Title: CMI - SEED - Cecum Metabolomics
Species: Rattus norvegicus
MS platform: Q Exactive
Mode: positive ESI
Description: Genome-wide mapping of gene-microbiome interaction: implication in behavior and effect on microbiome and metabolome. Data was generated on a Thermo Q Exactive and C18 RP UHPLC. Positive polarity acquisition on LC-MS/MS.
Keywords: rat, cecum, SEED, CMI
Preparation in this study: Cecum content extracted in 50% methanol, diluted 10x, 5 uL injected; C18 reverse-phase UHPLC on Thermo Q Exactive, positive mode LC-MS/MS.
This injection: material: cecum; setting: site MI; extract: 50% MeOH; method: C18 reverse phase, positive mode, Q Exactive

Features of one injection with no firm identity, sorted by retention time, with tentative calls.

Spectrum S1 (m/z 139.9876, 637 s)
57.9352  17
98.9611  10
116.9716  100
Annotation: Reads as inorganic or metal-containing ion. Estimated probability 0.80.

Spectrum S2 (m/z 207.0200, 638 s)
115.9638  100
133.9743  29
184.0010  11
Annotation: Reads as inorganic or metal-containing ion. A better scan would help confirm this. Estimated probability 0.78.

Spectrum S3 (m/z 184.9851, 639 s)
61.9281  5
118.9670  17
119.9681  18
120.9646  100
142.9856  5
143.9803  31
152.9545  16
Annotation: Reads as inorganic or metal-containing ion. Estimated probability 0.80.

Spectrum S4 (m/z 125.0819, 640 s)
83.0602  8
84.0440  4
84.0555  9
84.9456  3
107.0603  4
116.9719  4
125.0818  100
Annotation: Best ion formula, uncertain: C5H9N4+. Estimated probability 0.88.
Assigned peaks: m/z 125.0818 precursor | m/z 84.0555 C3H6N3+ loss of C2H3N | m/z 83.0602 C4H7N2+ loss of CH2N2

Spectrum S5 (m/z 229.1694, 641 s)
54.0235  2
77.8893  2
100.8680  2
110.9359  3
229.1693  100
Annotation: Best ion formula, uncertain: C15H21N2+. A better scan would help confirm this.

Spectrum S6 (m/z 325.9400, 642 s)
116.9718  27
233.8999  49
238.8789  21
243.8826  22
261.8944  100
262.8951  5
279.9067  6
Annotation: Reads as inorganic or metal-containing ion. Estimated probability 0.80.

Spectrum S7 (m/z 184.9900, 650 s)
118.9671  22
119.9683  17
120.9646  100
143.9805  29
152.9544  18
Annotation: Reads as inorganic or metal-containing ion. Estimated probability 0.80.

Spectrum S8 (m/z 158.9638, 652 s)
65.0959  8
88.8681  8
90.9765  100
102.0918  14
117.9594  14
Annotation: Reads as inorganic or metal-containing ion. Estimated probability 0.65.

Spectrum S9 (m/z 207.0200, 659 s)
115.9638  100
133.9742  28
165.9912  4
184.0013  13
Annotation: Reads as inorganic or metal-containing ion. A better scan would help confirm this. Estimated probability 0.78.

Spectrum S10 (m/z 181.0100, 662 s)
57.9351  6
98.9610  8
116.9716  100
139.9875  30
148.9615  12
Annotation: Reads as inorganic or metal-containing ion. Estimated probability 0.80.

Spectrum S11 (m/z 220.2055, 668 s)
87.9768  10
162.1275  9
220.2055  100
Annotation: Best ion formula, uncertain: C15H26N+. A better scan would help confirm this.

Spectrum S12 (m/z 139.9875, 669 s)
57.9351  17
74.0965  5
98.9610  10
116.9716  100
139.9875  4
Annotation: Reads as inorganic or metal-containing ion. Estimated probability 0.80.

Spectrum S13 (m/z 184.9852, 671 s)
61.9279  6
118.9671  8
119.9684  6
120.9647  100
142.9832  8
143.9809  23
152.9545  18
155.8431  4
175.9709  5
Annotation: Reads as inorganic or metal-containing ion. Estimated probability 0.80.

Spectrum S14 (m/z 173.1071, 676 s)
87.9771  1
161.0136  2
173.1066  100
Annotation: Best ion formula, uncertain: C11H13N2+. A better scan would help confirm this.

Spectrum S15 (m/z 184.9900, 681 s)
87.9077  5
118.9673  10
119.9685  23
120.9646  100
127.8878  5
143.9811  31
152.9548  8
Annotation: Reads as inorganic or metal-containing ion. Estimated probability 0.80.

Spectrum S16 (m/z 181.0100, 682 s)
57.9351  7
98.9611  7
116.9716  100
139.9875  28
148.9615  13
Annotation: Reads as inorganic or metal-containing ion. Estimated probability 0.80.

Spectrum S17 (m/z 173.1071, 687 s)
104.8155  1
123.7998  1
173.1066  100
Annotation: Best ion formula, uncertain: C11H13N2+. A better scan would help confirm this.

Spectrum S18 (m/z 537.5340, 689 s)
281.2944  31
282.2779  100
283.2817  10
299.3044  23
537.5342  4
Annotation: Tentatively N-[2-(hexadecanoylamino)ethyl]hexadecanamide, CCCCCCCCCCCCCCCC(=O)NCCNC(=O)CCCCCCCCCCCCCCC or a related isomer (C34H68N2O2, [M+H]+). Class: Fatty Acyls. Estimated probability 0.68.
Candidates for C34H68N2O2 [M+H]+, with the chance of each: 68% N-[2-(hexadecanoylamino)ethyl]hexadecanamide, CCCCCCCCCCCCCCCC(=O)NCCNC(=O)CCCCCCCCCCCCCCC | 32% not listed
Assigned peaks: m/z 537.5342 precursor | m/z 299.3044 C18H39N2O+ | m/z 282.2779 C18H36NO+ | m/z 281.2944 C18H37N2+

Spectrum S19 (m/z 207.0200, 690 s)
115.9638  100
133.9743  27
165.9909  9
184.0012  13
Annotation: Reads as inorganic or metal-containing ion. A better scan would help confirm this. Estimated probability 0.76.
